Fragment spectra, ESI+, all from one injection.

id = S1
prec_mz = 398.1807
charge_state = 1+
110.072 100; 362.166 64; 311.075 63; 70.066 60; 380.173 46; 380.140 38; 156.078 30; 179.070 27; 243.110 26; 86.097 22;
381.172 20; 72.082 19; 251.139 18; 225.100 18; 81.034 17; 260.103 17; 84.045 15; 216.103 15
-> Losses from the precursor: H2O to 380.173. Small ions: 110.072 C5H8N3+, 86.097 C5H12N+, 84.045 C4H6NO+, 81.034 C5H5O+, 72.082 C4H10N+, 70.066 C4H8N+. Commonly read as 110.072 (histidine immonium), 86.097 (leucine or isoleucine immonium), 84.045 (glutamate or glutamine fragment), though other structures fit. It comes off at 370 s.

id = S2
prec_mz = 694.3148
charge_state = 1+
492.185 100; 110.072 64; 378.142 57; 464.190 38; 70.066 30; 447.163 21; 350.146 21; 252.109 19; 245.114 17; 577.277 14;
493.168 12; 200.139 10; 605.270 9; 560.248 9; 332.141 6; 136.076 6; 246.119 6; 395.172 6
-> Small ions: 136.076 C8H10NO+, 110.072 C5H8N3+, 70.066 C4H8N+. Commonly read as 110.072 (histidine immonium), 70.066 (proline immonium), though other structures fit. It comes off at 370 s.

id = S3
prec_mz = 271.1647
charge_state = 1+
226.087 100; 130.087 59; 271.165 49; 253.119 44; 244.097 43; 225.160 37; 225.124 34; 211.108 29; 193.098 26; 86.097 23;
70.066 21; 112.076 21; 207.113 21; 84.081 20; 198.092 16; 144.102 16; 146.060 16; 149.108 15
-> Ion C13H23N2O4+, likely [M+H]+ of C13H22N2O4; structure open. Estimated probability 0.77. It comes off at 370 s.
Fragment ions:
271.165 precursor
225.160 C12H21N2O2+ (CH2O2 lost)
225.124 C11H17N2O3+ (C2H6O lost)
211.108 C10H15N2O3+ (C3H8O lost)
207.113 C11H15N2O2+ (C2H8O2 lost)
193.098 C10H13N2O2+ (C3H10O2 lost)
149.108 C9H13N2+ (C4H10O4 lost)
146.060 C9H8NO+ (C4H15NO3 lost)
144.102 C7H14NO2+ (C6H9NO2 lost)
130.087 C6H12NO2+ (C7H11NO2 lost)
112.076 C6H10NO+ (C7H13NO3 lost)
86.097 C5H12N+ (C8H11NO4 lost)
84.081 C5H10N+ (C8H13NO4 lost)
70.066 C4H8N+

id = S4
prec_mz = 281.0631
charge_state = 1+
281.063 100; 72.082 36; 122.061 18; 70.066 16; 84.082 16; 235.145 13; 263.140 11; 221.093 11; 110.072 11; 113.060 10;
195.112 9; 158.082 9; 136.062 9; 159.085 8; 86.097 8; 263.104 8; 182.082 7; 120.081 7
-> Small ions: 113.060 C6H9O2+, 72.082 C4H10N+, 70.066 C4H8N+. Commonly read as 70.066 (proline immonium), though other structures fit. It comes off at 371 s.

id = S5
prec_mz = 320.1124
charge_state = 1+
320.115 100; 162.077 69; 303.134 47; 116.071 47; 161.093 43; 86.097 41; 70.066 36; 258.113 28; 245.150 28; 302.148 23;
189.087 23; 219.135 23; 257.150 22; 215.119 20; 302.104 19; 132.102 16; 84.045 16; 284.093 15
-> Tentative composition C16H18NO6+. Estimated probability 0.78. It comes off at 370 s.
Fragment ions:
320.115 precursor
302.104 C16H16NO5+ (H2O lost)
284.093 C16H14NO4+ (2 H2O lost)
258.113 C15H16NO3+ (CH2O3 lost)
162.077 C6H12NO4+ (C10H6O2 lost)
116.071 C5H10NO2+
86.097 C5H12N+
84.045 C4H6NO+
70.066 C4H8N+

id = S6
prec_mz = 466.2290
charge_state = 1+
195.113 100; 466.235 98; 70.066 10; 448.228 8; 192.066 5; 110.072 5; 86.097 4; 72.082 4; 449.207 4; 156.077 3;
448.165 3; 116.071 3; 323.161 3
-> Small ions: 70.066 C4H8N+. It comes off at 371 s.

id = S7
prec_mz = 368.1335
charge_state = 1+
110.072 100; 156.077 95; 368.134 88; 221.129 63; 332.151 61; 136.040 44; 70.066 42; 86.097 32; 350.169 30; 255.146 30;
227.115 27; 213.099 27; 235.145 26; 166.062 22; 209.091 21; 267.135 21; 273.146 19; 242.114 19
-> Losses from the precursor: C2H8NO4P to 227.115. Small ions: 156.077 C6H10N3O2+, 110.072 C5H8N3+, 86.097 C5H12N+, 70.066 C4H8N+. Commonly read as 110.072 (histidine immonium), 86.097 (leucine or isoleucine immonium), 70.066 (proline immonium), though other structures fit. It comes off at 370 s.

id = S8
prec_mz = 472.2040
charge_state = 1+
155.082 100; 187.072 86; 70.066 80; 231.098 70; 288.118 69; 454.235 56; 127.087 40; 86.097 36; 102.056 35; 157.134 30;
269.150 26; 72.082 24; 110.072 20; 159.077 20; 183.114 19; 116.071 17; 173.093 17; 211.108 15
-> Small ions: 173.093 C7H13N2O3+, 159.077 C6H11N2O3+, 157.134 C8H17N2O+, 155.082 C7H11N2O2+, 127.087 C6H11N2O+, 116.071 C5H10NO2+, 110.072 C5H8N3+, 102.056 C4H8NO2+, 86.097 C5H12N+, 72.082 C4H10N+, 70.066 C4H8N+. Commonly read as 110.072 (histidine immonium), 86.097 (leucine or isoleucine immonium), 70.066 (proline immonium), though other structures fit. It comes off at 371 s.

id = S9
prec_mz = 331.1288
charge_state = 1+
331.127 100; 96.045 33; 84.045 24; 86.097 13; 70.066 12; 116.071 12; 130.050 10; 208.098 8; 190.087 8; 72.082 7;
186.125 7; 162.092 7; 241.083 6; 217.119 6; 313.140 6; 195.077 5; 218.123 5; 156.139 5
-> Ranked ion formulas (unconfirmed): C17H19N2O5+ 0.59. The first would be C17H18N2O5 as [M+H]+. Under C17H19N2O5+: assigned ions: 241.083 C10H13N2O5+, 208.098 C11H14NO3+, 195.077 C9H11N2O3+, 190.087 C11H12NO2+, 162.092 C10H12NO+, 130.050 C5H8NO3+, 116.071 C5H10NO2+, 96.045 C5H6NO+, 86.097 C5H12N+, 84.045 C4H6NO+, 72.082 C4H10N+, 70.066 C4H8N+. It comes off at 371 s.

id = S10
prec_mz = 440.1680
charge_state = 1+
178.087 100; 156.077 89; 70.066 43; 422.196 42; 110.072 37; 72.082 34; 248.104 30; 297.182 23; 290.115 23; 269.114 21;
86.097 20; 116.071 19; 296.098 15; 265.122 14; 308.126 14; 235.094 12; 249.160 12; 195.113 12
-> Losses from the precursor: C5H8O4 to 308.126. Small ions: 156.077 C6H10N3O2+, 116.071 C5H10NO2+, 110.072 C5H8N3+, 86.097 C5H12N+, 72.082 C4H10N+, 70.066 C4H8N+. Commonly read as 110.072 (histidine immonium), 86.097 (leucine or isoleucine immonium), 70.066 (proline immonium), though other structures fit. It comes off at 370 s.

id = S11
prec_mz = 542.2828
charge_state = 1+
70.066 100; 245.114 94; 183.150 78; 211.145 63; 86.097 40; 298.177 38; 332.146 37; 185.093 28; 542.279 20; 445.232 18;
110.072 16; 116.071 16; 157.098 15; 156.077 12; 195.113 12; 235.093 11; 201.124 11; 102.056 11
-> Small ions: 157.098 C7H13N2O2+, 156.077 C6H10N3O2+, 116.071 C5H10NO2+, 110.072 C5H8N3+, 102.056 C4H8NO2+, 86.097 C5H12N+, 70.066 C4H8N+. Commonly read as 110.072 (histidine immonium), 86.097 (leucine or isoleucine immonium), 70.066 (proline immonium), though other structures fit. It comes off at 371 s.

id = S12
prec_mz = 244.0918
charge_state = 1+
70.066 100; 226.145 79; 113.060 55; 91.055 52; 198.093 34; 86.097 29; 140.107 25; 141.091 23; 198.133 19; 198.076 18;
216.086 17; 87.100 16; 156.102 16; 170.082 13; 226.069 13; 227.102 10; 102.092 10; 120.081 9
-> Small ions: 170.082 C8H12NO3+, 113.060 C6H9O2+, 102.092 C5H12NO+, 91.055 C7H7+, 86.097 C5H12N+, 70.066 C4H8N+. Commonly read as 91.055 (benzyl or tropylium), 86.097 (leucine or isoleucine immonium), 70.066 (proline immonium), though other structures fit. It comes off at 371 s.

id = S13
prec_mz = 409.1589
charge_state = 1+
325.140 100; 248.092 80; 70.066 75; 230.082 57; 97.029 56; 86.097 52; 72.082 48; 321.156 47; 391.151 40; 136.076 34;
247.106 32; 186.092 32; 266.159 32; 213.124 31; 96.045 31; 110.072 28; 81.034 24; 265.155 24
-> Losses from the precursor: H2O to 391.151. Ranked ion formulas (unconfirmed): C20H26FN2O4S+ 0.77; C19H25N2O8+ 0.17. The first would be C20H25FN2O4S as [M+H]+. Under C20H26FN2O4S+: main product ions: 391.151 C20H24FN2O3S+, 266.159 C15H24NOS+, 265.155 C14H21N2O3+, 230.082 C13H12NO3+, 213.124 C10H17N2O3+, 186.092 C12H12NO+, 136.076 C8H10NO+, 86.097 C5H12N+, 72.082 C4H10N+, 70.066 C4H8N+. It comes off at 370 s.

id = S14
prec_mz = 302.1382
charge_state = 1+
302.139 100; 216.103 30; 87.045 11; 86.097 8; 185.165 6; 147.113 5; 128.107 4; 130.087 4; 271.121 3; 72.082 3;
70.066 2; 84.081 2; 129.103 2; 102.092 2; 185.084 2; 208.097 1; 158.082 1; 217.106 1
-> Tentative composition C17H20NO4+. Estimated probability 0.72. It comes off at 370 s.
Fragment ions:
302.139 precursor
271.121 C16H17NO3+•
216.103 C13H14NO2+ (C4H6O2 lost)
208.097 C11H14NO3+ (C6H6O lost)
158.082 C7H12NO3+ (C10H8O lost)
130.087 C6H12NO2+ (C11H8O2 lost)
128.107 C7H14NO+ (C10H6O3 lost)
102.092 C5H12NO+
87.045 C4H7O2+
86.097 C5H12N+
84.081 C5H10N+
72.082 C4H10N+
70.066 C4H8N+

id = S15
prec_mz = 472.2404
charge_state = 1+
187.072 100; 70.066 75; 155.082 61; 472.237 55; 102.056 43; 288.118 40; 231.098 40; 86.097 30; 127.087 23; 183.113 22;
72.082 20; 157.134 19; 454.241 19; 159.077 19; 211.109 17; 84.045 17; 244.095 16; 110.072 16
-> Small ions: 159.077 C6H11N2O3+, 157.134 C8H17N2O+, 155.082 C7H11N2O2+, 127.087 C6H11N2O+, 110.072 C5H8N3+, 102.056 C4H8NO2+, 86.097 C5H12N+, 84.045 C4H6NO+, 72.082 C4H10N+, 70.066 C4H8N+. Commonly read as 110.072 (histidine immonium), 86.097 (leucine or isoleucine immonium), 84.045 (glutamate or glutamine fragment), though other structures fit. It comes off at 370 s.

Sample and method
Source given for the study: cereal vinegar sediment (food)
Acquired on: Q Exactive HF-X
Study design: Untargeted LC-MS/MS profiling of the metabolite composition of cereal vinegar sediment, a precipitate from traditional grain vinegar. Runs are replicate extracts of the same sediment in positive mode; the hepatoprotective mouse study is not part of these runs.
Extract: 80% methanol
Material: cereal vinegar sediment
Method: positive mode, HSS T3, Q Exactive HF-X
Project: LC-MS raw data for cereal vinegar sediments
